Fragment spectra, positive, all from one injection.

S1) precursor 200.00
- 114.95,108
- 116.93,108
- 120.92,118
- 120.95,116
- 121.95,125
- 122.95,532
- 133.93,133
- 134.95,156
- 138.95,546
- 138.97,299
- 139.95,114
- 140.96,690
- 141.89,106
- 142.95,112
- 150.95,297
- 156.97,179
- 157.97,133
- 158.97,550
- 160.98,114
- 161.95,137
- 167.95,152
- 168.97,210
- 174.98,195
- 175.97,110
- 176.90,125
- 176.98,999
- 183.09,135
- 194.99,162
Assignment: Likely inorganic or metal-containing ion. Confidence 0.65. Eluted at 305 s.

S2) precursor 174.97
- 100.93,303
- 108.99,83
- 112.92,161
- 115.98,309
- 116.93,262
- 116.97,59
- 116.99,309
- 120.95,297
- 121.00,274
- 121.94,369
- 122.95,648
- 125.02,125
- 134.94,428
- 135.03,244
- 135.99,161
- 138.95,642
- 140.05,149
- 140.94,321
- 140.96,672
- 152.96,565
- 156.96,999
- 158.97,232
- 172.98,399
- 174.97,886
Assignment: Likely inorganic or metal-containing ion. Confidence 0.65. Eluted at 307 s.

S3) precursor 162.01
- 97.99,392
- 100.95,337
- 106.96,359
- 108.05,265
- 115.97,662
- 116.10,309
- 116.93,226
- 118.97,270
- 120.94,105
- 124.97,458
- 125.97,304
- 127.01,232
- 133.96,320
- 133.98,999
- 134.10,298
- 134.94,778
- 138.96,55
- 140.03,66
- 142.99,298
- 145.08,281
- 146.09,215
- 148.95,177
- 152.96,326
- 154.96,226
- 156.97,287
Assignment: Likely inorganic or metal-containing ion. Confidence 0.65. Eluted at 309 s.

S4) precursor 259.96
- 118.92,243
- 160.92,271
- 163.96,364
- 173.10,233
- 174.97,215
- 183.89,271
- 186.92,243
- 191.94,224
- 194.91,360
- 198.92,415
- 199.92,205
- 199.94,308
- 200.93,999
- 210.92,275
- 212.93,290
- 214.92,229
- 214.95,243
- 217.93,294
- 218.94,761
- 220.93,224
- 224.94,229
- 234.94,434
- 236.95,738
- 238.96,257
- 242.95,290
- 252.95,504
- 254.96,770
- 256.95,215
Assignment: Likely inorganic or metal-containing ion. Confidence 0.65. Eluted at 310 s.

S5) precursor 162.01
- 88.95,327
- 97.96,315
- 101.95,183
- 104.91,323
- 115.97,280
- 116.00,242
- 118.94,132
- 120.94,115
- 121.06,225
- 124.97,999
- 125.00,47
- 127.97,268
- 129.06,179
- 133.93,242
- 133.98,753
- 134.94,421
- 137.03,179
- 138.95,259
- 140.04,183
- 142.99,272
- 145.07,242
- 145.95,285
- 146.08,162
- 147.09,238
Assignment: Likely inorganic or metal-containing ion. Confidence 0.65. Eluted at 311 s.

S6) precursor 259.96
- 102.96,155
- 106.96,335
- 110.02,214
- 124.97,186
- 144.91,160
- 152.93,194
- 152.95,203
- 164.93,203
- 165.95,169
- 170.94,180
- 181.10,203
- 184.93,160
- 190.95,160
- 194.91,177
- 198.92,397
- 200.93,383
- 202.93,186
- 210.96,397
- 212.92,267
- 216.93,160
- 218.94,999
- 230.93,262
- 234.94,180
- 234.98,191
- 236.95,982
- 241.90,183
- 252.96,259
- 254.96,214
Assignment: Likely inorganic or metal-containing ion. Confidence 0.65. Eluted at 318 s.

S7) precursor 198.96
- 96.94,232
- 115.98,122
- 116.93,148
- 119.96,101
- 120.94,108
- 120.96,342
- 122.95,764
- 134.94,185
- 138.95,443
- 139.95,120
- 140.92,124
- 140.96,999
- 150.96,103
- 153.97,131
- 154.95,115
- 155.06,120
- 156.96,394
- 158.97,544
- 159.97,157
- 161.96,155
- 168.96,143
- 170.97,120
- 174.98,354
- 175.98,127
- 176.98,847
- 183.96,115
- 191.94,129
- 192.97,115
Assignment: Likely inorganic or metal-containing ion. Confidence 0.80. Eluted at 321 s.

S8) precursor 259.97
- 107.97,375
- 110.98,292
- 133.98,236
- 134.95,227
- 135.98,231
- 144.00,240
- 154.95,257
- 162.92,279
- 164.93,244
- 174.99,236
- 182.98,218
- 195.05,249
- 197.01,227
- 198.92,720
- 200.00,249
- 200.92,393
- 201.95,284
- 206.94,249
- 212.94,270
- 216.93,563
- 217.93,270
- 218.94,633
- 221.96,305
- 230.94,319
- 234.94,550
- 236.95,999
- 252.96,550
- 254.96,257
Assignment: Likely inorganic or metal-containing ion. Confidence 0.65. Eluted at 321 s.

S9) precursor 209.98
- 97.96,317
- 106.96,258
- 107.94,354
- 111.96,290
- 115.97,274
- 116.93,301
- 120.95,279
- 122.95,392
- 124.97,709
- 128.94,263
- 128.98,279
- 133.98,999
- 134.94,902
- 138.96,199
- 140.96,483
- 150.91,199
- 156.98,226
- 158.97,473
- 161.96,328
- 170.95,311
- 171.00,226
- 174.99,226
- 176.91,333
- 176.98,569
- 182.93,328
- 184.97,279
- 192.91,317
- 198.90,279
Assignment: Likely inorganic or metal-containing ion. Confidence 0.65. Eluted at 323 s.

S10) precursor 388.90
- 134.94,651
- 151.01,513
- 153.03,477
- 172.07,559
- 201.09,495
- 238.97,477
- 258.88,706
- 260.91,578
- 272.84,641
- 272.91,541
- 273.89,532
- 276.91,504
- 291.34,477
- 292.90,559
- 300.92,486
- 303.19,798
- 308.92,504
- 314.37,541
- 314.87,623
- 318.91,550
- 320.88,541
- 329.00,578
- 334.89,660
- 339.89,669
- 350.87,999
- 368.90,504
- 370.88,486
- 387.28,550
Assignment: Likely inorganic or metal-containing ion. Confidence 0.65. Eluted at 327 s.

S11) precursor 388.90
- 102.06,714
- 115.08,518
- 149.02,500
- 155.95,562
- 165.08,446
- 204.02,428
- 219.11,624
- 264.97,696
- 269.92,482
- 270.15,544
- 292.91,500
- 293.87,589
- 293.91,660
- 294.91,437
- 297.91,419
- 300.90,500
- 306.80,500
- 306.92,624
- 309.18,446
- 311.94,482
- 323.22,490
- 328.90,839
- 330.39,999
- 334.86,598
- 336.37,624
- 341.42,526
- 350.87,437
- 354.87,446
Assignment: Likely inorganic or metal-containing ion. Confidence 0.65. Eluted at 330 s.

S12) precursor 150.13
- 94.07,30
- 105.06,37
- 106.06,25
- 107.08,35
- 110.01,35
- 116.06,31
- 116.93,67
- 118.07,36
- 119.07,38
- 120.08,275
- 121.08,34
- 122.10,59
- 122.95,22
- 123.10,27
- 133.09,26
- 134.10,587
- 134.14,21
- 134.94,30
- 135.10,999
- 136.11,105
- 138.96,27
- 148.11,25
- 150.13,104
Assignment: Tentative composition C10H16N+. Confidence 0.90. Eluted at 330 s.

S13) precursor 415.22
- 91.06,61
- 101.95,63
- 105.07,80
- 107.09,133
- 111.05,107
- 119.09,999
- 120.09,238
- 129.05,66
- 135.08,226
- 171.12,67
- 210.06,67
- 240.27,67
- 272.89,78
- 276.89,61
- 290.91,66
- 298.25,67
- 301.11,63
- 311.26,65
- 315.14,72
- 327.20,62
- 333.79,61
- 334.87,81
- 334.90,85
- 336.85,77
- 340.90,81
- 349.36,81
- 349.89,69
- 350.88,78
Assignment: Tentative composition C24H31O6+. Confidence 0.59. Eluted at 333 s.

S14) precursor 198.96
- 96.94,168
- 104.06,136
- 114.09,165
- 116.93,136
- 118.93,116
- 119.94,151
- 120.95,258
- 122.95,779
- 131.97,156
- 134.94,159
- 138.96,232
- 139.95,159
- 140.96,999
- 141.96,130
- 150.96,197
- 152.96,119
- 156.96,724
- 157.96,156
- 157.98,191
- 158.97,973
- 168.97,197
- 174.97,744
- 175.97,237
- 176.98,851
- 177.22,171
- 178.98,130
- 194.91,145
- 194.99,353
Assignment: Likely inorganic or metal-containing ion. Confidence 0.80. Eluted at 341 s.

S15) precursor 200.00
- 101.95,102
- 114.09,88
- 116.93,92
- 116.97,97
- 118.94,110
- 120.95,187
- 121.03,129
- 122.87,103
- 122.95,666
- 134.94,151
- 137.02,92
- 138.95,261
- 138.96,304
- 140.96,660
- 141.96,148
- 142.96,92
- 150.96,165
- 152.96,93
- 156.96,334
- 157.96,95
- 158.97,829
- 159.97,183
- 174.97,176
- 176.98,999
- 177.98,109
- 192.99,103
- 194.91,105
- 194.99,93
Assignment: Likely inorganic or metal-containing ion. Confidence 0.80. Eluted at 343 s.

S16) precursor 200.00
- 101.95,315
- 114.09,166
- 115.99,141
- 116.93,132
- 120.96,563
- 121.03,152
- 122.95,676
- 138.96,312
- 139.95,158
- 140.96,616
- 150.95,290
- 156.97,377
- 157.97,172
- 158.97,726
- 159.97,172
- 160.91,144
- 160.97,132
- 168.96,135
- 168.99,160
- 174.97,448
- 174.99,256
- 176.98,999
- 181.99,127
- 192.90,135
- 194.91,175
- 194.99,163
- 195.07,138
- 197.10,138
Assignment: Likely inorganic or metal-containing ion. Confidence 0.65. Eluted at 350 s.

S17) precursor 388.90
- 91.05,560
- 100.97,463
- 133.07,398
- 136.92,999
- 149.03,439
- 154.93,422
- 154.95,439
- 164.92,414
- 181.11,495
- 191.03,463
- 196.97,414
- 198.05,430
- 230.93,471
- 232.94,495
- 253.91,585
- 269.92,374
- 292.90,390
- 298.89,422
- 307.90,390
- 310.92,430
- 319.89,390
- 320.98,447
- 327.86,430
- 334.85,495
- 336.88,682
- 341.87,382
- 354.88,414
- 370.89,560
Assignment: Likely inorganic or metal-containing ion. Confidence 0.65. Eluted at 356 s.

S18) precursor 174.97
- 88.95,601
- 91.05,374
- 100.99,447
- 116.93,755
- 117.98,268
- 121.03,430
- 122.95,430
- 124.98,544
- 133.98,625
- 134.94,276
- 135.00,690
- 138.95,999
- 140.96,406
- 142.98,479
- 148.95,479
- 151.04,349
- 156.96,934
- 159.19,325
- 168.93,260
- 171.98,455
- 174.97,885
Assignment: Likely inorganic or metal-containing ion. Confidence 0.65. Eluted at 358 s.

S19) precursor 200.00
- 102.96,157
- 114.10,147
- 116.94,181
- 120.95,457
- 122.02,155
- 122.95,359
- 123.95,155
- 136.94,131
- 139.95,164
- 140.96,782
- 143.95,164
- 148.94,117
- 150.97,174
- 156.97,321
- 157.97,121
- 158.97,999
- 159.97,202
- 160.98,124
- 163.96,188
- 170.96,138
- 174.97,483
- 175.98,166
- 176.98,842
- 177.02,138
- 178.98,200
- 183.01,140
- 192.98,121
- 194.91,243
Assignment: Likely inorganic or metal-containing ion. Confidence 0.65. Eluted at 360 s.

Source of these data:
Source: Homo sapiens
Mass spectrometer: maXis
Clinical group: cystic fibrosis
Method: maXis qTOF, positive mode
Extract: ethyl acetate then methanol
Material: sputum
Data set: 4y longitudinal
